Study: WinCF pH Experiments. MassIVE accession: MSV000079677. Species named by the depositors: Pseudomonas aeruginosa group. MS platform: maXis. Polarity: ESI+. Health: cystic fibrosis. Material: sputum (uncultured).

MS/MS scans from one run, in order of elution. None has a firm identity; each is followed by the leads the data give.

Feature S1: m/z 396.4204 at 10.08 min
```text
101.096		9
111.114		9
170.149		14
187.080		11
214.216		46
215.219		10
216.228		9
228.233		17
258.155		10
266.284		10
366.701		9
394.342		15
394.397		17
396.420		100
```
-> Ion formula probably C26H54NO+.

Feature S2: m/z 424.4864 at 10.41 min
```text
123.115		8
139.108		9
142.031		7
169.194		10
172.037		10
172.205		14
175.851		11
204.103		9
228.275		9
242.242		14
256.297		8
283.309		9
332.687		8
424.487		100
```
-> Fragments with one fitting formula: 172.205 C11H26N+.

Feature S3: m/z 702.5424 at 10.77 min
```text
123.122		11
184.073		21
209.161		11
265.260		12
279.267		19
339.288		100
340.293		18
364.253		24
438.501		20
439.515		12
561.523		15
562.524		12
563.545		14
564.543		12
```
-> Ion formula probably C39H77NO7P+. Class: Glycerophospholipids. (p = 0.82).
Peaks: 184.073 C5H15NO4P+ | 279.267 C19H35O+ | 339.288 C21H39O3+ | 438.501 C30H64N+ | 561.523 C37H69O3+

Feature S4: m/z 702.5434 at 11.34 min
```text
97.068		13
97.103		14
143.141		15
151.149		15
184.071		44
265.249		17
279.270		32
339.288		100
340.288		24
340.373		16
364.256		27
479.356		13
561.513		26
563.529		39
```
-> Ion formula probably C39H77NO7P+. A better scan would help confirm this.

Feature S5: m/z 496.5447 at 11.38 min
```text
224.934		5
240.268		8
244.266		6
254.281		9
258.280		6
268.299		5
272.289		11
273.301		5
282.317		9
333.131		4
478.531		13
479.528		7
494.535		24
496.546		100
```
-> Ion formula probably C33H70NO+.

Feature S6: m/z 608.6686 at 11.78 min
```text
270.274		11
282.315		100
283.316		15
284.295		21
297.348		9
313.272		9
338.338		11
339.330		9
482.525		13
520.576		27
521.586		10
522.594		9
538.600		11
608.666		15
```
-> Ion formula probably C41H86NO+. A better scan would help confirm this. (p = 0.77).
Peaks: 282.315 C19H40N+ | 284.295 C18H38NO+ | 522.594 C36H76N+ | 608.666 C41H86NO+ precursor

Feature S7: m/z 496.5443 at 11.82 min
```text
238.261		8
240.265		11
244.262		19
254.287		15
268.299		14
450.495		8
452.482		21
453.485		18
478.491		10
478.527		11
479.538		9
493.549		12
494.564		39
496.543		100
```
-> Ion formula probably C33H70NO+.

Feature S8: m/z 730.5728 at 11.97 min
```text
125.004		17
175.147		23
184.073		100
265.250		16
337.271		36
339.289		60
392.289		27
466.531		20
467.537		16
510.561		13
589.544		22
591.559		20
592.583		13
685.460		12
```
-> Ion formula probably C41H81NO7P+.
Peaks: 175.147 C13H19+ | 184.073 C5H15NO4P+ | 337.271 C21H37O3+ | 339.289 C21H39O3+ | 392.289 C24H40O4+• | 466.531 C32H68N+ | 510.561 C34H72NO+

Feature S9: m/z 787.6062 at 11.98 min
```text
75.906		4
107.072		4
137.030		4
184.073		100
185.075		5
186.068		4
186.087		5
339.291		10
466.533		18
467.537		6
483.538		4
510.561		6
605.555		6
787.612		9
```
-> Ion formula probably C44H85NO8P+. The selected precursor is its M+1 isotope peak. (p = 0.89)

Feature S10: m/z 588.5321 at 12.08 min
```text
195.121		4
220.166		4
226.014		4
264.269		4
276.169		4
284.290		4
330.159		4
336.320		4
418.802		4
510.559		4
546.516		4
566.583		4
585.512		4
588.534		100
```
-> Ion formula C36H71NNaO3+; adduct and structure open. Another ion of the same compound would help confirm this.

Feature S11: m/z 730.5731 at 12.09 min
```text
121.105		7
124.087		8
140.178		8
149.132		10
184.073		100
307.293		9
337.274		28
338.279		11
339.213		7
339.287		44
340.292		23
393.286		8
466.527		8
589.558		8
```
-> Ion formula probably C41H81NO7P+. (p = 0.83).
Peaks: 149.132 C11H17+ | 184.073 C5H15NO4P+ | 337.274 C21H37O3+ | 339.287 C21H39O3+ | 589.558 C39H73O3+

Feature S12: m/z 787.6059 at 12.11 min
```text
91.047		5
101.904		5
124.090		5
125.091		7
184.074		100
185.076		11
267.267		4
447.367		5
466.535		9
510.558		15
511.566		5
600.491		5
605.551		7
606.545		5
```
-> Ion formula probably C44H85NO8P+. The selected precursor is its M+1 isotope peak. (p = 0.90)

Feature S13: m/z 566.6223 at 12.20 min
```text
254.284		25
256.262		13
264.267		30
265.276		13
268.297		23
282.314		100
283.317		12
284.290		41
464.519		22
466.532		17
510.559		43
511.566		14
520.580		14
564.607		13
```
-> Ion formula probably C38H80NO+. (p = 0.57).
Peaks: 254.284 C17H36N+ | 256.262 C16H34NO+ | 282.314 C19H40N+ | 464.519 C32H66N+ | 466.532 C32H68N+ | 510.559 C34H72NO+ | 520.580 C36H74N+

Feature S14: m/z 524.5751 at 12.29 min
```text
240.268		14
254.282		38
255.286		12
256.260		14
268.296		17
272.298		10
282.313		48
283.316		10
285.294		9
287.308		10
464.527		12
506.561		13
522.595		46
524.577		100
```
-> Ion formula probably C35H74NO+.

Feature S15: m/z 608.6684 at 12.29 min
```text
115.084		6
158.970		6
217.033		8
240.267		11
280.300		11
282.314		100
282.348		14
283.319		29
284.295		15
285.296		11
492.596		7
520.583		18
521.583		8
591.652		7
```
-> Ion formula probably C41H86NO+. A better scan would help confirm this. (p = 0.77).
Peaks: 240.267 C16H34N+ | 280.300 C19H38N+ | 282.314 C19H40N+ | 284.295 C18H38NO+ | 520.583 C36H74N+

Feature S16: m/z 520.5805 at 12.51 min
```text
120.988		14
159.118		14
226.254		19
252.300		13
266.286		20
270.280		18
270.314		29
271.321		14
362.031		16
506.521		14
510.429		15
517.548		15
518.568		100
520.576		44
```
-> Formula candidates: C36H74N+ 0.20.

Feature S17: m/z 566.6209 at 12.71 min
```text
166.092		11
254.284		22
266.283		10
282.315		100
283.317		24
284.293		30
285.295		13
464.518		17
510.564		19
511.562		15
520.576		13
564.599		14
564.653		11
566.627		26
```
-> Mass differences fit C2H6O to 520.576. Formula candidates: C38H80NO+ 0.27.

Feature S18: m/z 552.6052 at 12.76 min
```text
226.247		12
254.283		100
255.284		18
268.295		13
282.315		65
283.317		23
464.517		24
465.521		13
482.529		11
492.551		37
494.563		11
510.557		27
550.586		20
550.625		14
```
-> Ion formula probably C37H78NO+. A better scan would help confirm this. (p = 0.74).
Peaks: 254.283 C17H36N+ | 282.315 C19H40N+ | 464.517 C32H66N+ | 482.529 C32H68NO+ | 492.551 C34H70N+ | 494.563 C34H72N+ | 510.557 C34H72NO+

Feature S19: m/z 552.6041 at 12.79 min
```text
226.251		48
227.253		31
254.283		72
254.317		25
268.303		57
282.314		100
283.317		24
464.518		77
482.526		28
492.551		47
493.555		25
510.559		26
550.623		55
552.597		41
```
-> Ion formula probably C37H78NO+. A better scan would help confirm this.
